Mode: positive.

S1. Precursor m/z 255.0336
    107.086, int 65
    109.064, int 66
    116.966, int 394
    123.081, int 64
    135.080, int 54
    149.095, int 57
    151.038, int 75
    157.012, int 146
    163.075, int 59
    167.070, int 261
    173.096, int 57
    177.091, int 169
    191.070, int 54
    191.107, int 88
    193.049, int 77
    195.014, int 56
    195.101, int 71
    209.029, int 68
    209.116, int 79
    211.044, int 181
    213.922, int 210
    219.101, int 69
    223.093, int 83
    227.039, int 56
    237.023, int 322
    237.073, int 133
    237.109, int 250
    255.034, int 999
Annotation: By mass alone: 135.080 C9H11O+. Formula: undetermined. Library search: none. Eluted at 35 s.

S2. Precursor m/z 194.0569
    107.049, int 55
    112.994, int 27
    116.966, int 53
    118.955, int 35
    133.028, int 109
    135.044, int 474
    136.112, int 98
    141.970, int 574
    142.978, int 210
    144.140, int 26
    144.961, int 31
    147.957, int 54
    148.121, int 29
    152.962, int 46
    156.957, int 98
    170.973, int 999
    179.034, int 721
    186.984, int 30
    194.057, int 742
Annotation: Formula: undetermined. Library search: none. Eluted at 85 s.

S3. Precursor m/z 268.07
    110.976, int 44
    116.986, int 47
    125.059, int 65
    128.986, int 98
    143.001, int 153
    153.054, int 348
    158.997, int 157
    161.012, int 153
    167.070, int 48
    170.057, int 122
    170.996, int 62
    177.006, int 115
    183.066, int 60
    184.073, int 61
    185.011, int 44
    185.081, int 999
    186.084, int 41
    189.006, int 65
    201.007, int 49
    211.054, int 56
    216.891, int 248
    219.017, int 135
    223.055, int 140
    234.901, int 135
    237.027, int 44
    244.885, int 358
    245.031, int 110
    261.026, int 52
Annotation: By mass alone: 125.059 C7H9O2+. Formula: undetermined. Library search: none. Eluted at 87 s.

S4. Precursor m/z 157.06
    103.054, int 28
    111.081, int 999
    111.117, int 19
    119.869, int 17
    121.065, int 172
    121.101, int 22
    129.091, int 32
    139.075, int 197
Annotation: Formula: undetermined. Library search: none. Eluted at 131 s.

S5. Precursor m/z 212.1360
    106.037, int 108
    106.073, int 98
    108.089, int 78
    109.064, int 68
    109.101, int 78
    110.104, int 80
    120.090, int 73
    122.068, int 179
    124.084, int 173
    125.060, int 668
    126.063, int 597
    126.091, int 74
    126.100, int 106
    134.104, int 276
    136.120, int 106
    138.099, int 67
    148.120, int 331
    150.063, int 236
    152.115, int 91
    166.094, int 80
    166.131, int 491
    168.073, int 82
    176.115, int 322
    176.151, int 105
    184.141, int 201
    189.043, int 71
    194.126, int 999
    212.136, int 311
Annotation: Tentative composition C12H19O3+. What was isolated is the M+1 isotope of that ion. Eluted at 141 s.

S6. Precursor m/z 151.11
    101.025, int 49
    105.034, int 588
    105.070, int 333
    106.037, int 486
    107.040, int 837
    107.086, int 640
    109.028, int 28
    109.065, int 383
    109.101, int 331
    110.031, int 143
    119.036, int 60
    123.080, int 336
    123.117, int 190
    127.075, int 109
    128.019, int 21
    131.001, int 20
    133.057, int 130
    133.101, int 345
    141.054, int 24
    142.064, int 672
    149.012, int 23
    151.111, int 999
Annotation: By mass alone: 133.101 C10H13+, 123.117 C9H15+, 123.080 C8H11O+, 109.101 C8H13+, 109.065 C7H9O+, 107.086 C8H11+, 105.070 C8H9+. Formula: undetermined. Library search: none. Eluted at 152 s.

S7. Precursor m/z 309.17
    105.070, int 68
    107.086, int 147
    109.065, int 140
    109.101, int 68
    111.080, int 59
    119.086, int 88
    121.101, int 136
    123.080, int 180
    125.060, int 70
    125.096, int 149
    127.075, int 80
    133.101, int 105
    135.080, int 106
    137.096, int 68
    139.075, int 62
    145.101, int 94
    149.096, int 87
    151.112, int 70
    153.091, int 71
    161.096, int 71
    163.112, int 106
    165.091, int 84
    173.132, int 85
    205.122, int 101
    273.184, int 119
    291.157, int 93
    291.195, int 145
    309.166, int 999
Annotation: By mass alone: 173.132 C13H17+, 163.112 C11H15O+, 151.112 C10H15O+, 149.096 C10H13O+, 145.101 C11H13+, 137.096 C9H13O+, 135.080 C9H11O+, 133.101 C10H13+, 127.075 C7H11O2+, 125.096 C8H13O+, 125.060 C7H9O2+, 123.080 C8H11O+, 119.086 C9H11+, 111.080 C7H11O+, 109.101 C8H13+, 109.065 C7H9O+, 107.086 C8H11+, 105.070 C8H9+. Formula: undetermined. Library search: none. Eluted at 171 s.

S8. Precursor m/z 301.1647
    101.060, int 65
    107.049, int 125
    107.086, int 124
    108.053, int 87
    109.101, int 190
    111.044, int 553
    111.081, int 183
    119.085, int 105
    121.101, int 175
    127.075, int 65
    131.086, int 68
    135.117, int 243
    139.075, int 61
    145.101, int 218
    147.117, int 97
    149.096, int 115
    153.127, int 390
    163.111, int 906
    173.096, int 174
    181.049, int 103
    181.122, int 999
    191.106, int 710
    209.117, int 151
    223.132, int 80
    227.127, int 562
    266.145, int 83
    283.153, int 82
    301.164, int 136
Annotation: By mass alone: 163.111 C11H15O+, 153.127 C10H17O+, 149.096 C10H13O+, 147.117 C11H15+, 135.117 C10H15+, 127.075 C7H11O2+, 119.085 C9H11+, 111.081 C7H11O+, 111.044 C6H7O2+, 109.101 C8H13+, 107.086 C8H11+, 107.049 C7H7O+, 101.060 C5H9O2+. Formula: undetermined. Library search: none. Eluted at 174 s.

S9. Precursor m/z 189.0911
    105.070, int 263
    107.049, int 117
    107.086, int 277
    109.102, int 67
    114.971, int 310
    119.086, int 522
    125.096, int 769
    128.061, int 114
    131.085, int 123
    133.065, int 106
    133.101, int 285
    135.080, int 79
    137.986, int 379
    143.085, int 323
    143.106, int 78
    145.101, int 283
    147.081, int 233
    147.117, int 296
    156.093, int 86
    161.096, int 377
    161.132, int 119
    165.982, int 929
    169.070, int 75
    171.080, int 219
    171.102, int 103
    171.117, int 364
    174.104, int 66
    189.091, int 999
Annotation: By mass alone: 145.101 C11H13+, 143.085 C11H11+, 135.080 C9H11O+, 133.101 C10H13+, 131.085 C10H11+, 125.096 C8H13O+, 119.086 C9H11+, 109.102 C8H13+, 107.086 C8H11+, 107.049 C7H7O+, 105.070 C8H9+. Formula: undetermined. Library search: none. Eluted at 191 s.

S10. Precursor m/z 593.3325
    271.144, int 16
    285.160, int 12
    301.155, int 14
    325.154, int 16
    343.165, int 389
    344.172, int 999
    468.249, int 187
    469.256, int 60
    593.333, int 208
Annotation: Formula: undetermined. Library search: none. Eluted at 197 s.

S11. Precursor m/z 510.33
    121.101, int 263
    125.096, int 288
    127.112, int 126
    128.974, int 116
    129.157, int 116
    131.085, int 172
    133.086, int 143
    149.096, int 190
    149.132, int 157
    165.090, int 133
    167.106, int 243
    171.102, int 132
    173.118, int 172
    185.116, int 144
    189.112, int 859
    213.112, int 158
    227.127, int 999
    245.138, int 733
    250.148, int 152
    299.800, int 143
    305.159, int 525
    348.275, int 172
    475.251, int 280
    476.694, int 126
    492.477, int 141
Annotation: By mass alone: 173.118 C9H17O3+, 171.102 C9H15O3+, 149.132 C11H17+, 149.096 C10H13O+, 133.086 C6H13O3+, 131.085 C10H11+, 127.112 C8H15O+, 125.096 C8H13O+. Formula: undetermined. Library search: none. Eluted at 219 s.

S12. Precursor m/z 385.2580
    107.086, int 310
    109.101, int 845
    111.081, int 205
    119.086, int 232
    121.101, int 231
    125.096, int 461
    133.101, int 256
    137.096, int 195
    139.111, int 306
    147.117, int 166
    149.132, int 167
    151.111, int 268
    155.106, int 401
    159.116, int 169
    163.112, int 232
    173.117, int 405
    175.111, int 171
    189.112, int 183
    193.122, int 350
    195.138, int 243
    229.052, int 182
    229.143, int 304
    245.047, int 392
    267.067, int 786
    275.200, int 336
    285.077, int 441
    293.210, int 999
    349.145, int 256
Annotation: By mass alone: 173.117 C9H17O3+, 163.112 C11H15O+, 159.116 C12H15+, 155.106 C9H15O2+, 151.111 C10H15O+, 149.132 C11H17+, 147.117 C11H15+, 139.111 C9H15O+, 137.096 C9H13O+, 133.101 C10H13+, 125.096 C8H13O+, 119.086 C9H11+, 111.081 C7H11O+, 109.101 C8H13+, 107.086 C8H11+. Formula: undetermined. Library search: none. Eluted at 225 s.

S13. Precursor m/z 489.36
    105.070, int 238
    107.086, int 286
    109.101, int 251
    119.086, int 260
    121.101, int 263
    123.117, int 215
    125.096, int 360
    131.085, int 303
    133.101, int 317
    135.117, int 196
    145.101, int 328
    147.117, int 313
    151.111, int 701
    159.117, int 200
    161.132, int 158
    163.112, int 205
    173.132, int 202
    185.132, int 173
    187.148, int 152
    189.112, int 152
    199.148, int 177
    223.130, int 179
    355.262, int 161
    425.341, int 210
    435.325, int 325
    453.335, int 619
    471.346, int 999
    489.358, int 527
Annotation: By mass alone: 173.132 C13H17+, 163.112 C11H15O+, 161.132 C12H17+, 159.117 C12H15+, 151.111 C10H15O+, 147.117 C11H15+, 145.101 C11H13+, 135.117 C10H15+, 133.101 C10H13+, 131.085 C10H11+, 125.096 C8H13O+, 123.117 C9H15+, 119.086 C9H11+, 109.101 C8H13+, 107.086 C8H11+, 105.070 C8H9+. Formula: undetermined. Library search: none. Eluted at 228 s.

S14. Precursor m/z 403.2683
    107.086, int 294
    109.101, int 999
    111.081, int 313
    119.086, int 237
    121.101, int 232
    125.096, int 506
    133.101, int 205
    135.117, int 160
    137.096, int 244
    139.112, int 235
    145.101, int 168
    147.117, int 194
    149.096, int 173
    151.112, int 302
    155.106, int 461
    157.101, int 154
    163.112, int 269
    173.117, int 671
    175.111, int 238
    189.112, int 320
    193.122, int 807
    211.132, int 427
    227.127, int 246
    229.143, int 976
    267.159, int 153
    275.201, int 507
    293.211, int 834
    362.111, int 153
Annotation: By mass alone: 173.117 C9H17O3+, 163.112 C11H15O+, 157.101 C12H13+, 155.106 C9H15O2+, 151.112 C10H15O+, 149.096 C10H13O+, 147.117 C11H15+, 145.101 C11H13+, 139.112 C9H15O+, 137.096 C9H13O+, 135.117 C10H15+, 133.101 C10H13+, 125.096 C8H13O+, 119.086 C9H11+, 111.081 C7H11O+, 109.101 C8H13+, 107.086 C8H11+. Formula: undetermined. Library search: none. Eluted at 231 s.

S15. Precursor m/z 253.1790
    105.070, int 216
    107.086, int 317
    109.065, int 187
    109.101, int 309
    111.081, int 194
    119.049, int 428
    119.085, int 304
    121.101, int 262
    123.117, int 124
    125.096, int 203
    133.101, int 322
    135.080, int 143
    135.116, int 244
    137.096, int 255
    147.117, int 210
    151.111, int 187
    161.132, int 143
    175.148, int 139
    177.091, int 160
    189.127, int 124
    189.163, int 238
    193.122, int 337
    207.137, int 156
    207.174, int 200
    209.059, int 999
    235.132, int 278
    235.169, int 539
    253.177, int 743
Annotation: By mass alone: 161.132 C12H17+, 151.111 C10H15O+, 147.117 C11H15+, 137.096 C9H13O+, 135.116 C10H15+, 133.101 C10H13+, 125.096 C8H13O+, 123.117 C9H15+, 119.085 C9H11+, 111.081 C7H11O+, 109.101 C8H13+, 109.065 C7H9O+, 107.086 C8H11+, 105.070 C8H9+. Formula: undetermined. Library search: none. Eluted at 232 s.

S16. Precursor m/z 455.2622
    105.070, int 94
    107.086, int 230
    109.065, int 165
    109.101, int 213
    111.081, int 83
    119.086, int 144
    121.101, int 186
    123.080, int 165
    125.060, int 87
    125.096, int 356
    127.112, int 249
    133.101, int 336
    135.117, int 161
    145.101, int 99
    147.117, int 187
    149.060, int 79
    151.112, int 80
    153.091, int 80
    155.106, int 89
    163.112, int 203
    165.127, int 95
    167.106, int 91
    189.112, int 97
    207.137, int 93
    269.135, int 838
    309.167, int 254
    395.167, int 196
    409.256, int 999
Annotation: By mass alone: 165.127 C11H17O+, 163.112 C11H15O+, 155.106 C9H15O2+, 151.112 C10H15O+, 147.117 C11H15+, 145.101 C11H13+, 135.117 C10H15+, 133.101 C10H13+, 127.112 C8H15O+, 125.096 C8H13O+, 125.060 C7H9O2+, 123.080 C8H11O+, 119.086 C9H11+, 111.081 C7H11O+, 109.101 C8H13+, 109.065 C7H9O+, 107.086 C8H11+, 105.070 C8H9+. Formula: undetermined. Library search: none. Eluted at 246 s.

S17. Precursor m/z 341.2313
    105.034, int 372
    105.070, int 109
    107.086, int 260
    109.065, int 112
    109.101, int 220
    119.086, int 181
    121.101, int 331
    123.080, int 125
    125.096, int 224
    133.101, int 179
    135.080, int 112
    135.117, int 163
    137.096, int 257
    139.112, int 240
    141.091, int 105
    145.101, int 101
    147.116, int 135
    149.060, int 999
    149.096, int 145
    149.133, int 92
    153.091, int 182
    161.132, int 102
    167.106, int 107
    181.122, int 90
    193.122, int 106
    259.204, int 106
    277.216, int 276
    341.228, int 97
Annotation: By mass alone: 161.132 C12H17+, 149.133 C11H17+, 149.096 C10H13O+, 147.116 C11H15+, 145.101 C11H13+, 141.091 C8H13O2+, 139.112 C9H15O+, 137.096 C9H13O+, 135.117 C10H15+, 135.080 C9H11O+, 133.101 C10H13+, 125.096 C8H13O+, 123.080 C8H11O+, 119.086 C9H11+, 109.101 C8H13+, 109.065 C7H9O+, 107.086 C8H11+, 105.070 C8H9+. Formula: undetermined. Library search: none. Eluted at 247 s.

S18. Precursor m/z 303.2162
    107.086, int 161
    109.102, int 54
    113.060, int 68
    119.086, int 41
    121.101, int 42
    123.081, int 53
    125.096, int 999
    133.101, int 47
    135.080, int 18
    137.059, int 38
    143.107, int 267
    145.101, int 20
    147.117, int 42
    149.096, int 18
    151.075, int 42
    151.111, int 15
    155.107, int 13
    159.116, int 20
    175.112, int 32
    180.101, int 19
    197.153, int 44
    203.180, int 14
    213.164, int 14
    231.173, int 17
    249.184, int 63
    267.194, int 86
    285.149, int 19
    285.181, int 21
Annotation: By mass alone: 143.107 C8H15O2+, 125.096 C8H13O+, 113.060 C6H9O2+, 109.102 C8H13+, 107.086 C8H11+. Formula: undetermined. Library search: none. Eluted at 248 s.

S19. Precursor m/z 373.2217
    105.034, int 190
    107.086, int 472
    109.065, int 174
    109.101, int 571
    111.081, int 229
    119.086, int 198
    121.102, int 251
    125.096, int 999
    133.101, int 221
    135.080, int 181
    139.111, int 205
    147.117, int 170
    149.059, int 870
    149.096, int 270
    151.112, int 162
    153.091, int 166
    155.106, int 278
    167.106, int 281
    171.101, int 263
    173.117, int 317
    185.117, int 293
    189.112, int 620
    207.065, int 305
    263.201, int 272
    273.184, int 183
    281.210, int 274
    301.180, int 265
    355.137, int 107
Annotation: By mass alone: 173.117 C9H17O3+, 171.101 C9H15O3+, 155.106 C9H15O2+, 151.112 C10H15O+, 149.096 C10H13O+, 147.117 C11H15+, 139.111 C9H15O+, 135.080 C9H11O+, 133.101 C10H13+, 125.096 C8H13O+, 119.086 C9H11+, 111.081 C7H11O+, 109.101 C8H13+, 109.065 C7H9O+, 107.086 C8H11+. Formula: undetermined. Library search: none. Eluted at 251 s.

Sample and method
Organisms in the study include: Homo sapiens, Felis catus
Mass spectrometer: qExactive
Preparation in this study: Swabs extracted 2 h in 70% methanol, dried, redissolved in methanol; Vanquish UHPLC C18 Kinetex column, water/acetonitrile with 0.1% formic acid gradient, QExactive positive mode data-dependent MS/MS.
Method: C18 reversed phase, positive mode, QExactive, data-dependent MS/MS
Extract: 70% methanol swab extract
Title: Fermentation Festival Samples GNPS
